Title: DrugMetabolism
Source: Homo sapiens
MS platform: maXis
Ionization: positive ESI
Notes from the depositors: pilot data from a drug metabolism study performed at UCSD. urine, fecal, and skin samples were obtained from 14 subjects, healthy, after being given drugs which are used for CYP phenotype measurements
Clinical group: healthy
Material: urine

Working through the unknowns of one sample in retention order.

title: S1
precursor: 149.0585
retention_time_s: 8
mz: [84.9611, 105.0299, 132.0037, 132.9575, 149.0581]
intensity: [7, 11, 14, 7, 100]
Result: Tentative composition C7H10NaO2+. This scan alone may not settle the call.

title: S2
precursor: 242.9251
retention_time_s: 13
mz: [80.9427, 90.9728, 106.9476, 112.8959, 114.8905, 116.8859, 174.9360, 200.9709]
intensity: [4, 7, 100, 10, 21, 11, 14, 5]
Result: Reads as inorganic or metal-containing ion.

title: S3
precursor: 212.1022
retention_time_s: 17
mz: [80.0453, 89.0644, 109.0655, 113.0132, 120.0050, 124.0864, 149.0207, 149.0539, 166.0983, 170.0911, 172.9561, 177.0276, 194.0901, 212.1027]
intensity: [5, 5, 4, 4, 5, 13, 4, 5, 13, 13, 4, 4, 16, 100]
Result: Tentative composition C9H14N3O3+.
Chance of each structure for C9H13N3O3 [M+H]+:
- N-Acetyl-1-methyl-histidine, CC(=O)NC(Cc1cn(C)cn1)C(=O)O (0.39)
- none of these (0.61)
Peak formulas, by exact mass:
- m/z 109.0655 C7H9O+
- m/z 124.0864 C6H10N3+ (C3H4O3 lost)
- m/z 166.0983 C8H12N3O+ (CH2O2 lost)
- m/z 170.0911 C7H12N3O2+ (C2H2O lost)
- m/z 194.0901 C9H12N3O2+ (H2O lost)
- m/z 212.1027 C9H14N3O3+ precursor

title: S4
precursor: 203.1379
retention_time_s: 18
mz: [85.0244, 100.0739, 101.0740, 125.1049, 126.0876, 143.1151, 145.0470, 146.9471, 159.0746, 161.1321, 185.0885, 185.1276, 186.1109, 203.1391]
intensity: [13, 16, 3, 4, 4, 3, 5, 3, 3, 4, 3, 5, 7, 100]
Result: Ion C9H19N2O3+, likely [M+H]+ of C9H18N2O3; structure open.

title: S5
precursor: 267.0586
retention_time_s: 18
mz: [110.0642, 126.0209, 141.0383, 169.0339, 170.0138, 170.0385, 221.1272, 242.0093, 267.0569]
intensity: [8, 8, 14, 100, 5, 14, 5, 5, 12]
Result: [M+Na]+ of C9H12N2O6; best candidate, uncertain: Pseudouridine, O=c1[nH]cc(C2OC(CO)C(O)C2O)c(=O)[nH]1. This ion alone may not settle the call.
Peak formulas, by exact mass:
- m/z 141.0383 C3H9O6+
- m/z 267.0569 C9H12N2NaO6+ precursor

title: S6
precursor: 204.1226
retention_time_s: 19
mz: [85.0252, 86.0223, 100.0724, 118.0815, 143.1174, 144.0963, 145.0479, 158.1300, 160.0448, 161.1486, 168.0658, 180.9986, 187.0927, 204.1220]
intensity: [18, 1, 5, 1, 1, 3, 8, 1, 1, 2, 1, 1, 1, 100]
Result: The ion is C9H18NO4+.

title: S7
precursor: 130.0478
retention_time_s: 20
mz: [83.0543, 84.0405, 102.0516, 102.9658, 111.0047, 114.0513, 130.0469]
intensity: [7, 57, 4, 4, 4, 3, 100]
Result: The ion is C3H9NNaO3+. This scan alone may not settle the call.
Peak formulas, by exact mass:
- m/z 84.0405 C2H7NNaO+ (CH2O2 lost)
- m/z 130.0469 C3H9NNaO3+ precursor

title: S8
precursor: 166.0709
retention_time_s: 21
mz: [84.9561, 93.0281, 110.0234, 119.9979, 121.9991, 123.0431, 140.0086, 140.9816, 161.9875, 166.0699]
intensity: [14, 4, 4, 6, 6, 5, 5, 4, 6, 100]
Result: Tentative composition C5H12NO5+. This ion alone may not settle the call.

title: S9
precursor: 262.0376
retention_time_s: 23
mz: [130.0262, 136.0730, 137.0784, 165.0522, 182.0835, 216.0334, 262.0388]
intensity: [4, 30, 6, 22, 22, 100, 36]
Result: [M+H]+ of C9H11NO6S, probably tyrosine O-sulfate, NC(Cc1ccc(OS(=O)(=O)O)cc1)C(=O)O. Class: Carboxylic acids and derivatives.
Chance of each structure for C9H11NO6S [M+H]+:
- tyrosine O-sulfate, NC(Cc1ccc(OS(=O)(=O)O)cc1)C(=O)O (0.71)
- none of these (0.29)
Peak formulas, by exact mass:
- m/z 165.0522 C9H9O3+ (H3NO3S lost)
- m/z 216.0334 C8H10NO4S+ (CH2O2 lost)
- m/z 262.0388 C9H12NO6S+ precursor

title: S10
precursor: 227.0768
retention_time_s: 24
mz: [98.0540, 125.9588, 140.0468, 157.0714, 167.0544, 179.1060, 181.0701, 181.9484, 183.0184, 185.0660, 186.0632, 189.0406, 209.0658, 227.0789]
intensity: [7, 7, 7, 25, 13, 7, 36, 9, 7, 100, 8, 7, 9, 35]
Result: [M+H]+ of C8H10N4O4, probably 5-Acetylamino-6-formylamino-3-methyluracil, CC(=O)Nc1c(NC=O)[nH]c(=O)n(C)c1=O. Class: Organonitrogen compounds.
Chance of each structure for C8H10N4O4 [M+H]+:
- 5-Acetylamino-6-formylamino-3-methyluracil, CC(=O)Nc1c(NC=O)[nH]c(=O)n(C)c1=O (0.76)
- none of these (0.24)
Peak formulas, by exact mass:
- m/z 157.0714 C5H9N4O2+ (C3H2O2 lost)
- m/z 167.0544 C6H7N4O2+ (C2H4O2 lost)
- m/z 181.0701 C7H9N4O2+ (CH2O2 lost)
- m/z 185.0660 C6H9N4O3+ (C2H2O lost)
- m/z 209.0658 C8H9N4O3+ (H2O lost)
- m/z 227.0789 C8H11N4O4+ precursor

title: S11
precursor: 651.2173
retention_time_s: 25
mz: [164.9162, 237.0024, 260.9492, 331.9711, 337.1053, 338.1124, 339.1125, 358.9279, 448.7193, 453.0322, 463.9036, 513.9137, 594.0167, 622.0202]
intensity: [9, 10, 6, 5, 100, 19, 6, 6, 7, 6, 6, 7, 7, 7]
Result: The ion is C36H36NaO10+. This scan alone may not settle the call.

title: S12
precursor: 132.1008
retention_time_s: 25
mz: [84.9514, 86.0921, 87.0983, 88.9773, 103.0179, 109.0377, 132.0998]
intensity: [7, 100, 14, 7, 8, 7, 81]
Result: The ion is C6H14NO2+. This scan alone may not settle the call.

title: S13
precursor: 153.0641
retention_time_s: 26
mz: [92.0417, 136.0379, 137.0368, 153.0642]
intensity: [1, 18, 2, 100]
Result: Ion C7H9N2O2+, likely [M+H]+ of C7H8N2O2; structure open. This scan alone may not settle the call.
Chance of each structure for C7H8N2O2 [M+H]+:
- N1-Methyl-4-pyridone-3-carboxamide, Cn1ccc(=O)c(C(N)=O)c1 (0.25)
- 1,5,6,7-tetrahydrocyclopenta[d]pyrimidine-2,4-dione, O=c1[nH]c2c(c(=O)[nH]1)CCC2 (0.03)
- none of these (0.72)
Peak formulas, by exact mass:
- m/z 136.0379 C7H6NO2+ (NH3 lost)
- m/z 153.0642 C7H9N2O2+ precursor

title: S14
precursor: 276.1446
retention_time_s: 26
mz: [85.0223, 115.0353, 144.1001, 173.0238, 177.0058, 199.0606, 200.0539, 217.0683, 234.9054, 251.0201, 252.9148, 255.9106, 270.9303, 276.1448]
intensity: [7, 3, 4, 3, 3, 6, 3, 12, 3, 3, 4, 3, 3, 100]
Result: Tentative composition C12H22NO6+. This scan alone may not settle the call.

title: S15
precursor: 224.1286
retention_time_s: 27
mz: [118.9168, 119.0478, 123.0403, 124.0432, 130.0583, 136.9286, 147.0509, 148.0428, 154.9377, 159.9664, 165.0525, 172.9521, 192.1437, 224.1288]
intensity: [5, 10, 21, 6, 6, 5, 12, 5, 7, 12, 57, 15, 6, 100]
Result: The ion is C12H18NO3+. This scan alone may not settle the call.
